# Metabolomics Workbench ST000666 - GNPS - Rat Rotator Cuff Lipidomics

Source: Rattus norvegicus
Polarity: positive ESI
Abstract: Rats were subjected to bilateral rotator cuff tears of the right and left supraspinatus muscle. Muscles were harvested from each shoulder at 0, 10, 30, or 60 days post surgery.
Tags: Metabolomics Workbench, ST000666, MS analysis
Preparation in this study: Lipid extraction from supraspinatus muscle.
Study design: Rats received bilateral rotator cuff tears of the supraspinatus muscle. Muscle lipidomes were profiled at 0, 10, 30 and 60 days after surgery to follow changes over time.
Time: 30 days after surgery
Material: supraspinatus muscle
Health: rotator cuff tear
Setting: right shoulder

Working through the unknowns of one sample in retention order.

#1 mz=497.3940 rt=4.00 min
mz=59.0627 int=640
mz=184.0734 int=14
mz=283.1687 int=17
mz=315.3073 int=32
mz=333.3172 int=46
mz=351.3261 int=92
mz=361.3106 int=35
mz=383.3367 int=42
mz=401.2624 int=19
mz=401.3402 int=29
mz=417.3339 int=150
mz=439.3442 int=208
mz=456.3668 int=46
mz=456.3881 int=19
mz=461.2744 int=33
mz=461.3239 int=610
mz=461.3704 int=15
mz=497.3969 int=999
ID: Best ion formula, uncertain: C28H53N2O5+. This ion alone may not settle the call.

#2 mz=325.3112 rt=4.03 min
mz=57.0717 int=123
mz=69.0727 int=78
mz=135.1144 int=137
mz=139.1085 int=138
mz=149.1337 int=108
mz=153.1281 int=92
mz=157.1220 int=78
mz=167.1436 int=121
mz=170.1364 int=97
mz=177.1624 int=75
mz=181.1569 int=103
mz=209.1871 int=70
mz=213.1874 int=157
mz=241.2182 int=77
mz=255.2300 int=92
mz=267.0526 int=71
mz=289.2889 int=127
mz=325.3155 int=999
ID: Mass differences fit 2 H2O to 289.2889. Small ions: 167.1436 C11H19O+, 153.1281 C10H17O+. Formula: undetermined. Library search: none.

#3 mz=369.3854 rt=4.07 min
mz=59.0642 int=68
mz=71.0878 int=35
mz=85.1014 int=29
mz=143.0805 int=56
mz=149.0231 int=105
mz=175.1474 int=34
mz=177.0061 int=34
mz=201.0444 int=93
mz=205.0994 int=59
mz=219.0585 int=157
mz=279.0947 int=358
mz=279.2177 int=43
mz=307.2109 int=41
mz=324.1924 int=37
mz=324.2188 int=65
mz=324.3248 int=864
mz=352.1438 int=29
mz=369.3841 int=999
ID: Ion formula C23H49N2O+; adduct and structure open. This scan alone may not settle the call.
